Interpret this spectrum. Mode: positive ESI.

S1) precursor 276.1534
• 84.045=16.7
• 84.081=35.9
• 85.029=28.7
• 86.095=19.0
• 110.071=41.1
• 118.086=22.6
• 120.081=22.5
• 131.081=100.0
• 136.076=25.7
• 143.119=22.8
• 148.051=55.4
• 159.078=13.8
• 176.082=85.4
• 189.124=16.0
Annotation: Small ions: 120.081 C8H10N+, 118.086 C5H12NO2+, 86.095 C5H12N+, 84.081 C5H10N+. No formula scored well. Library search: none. It comes off at 0.4 min.

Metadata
Species: Homo sapiens
Instrument: maXis
Sample metadata: material: feces (swab extract); method: C18 RP-UHPLC, positive ESI, Bruker maXis Impact HD; extract: 90% ethanol, resuspended in 50% methanol
Study: feeding study
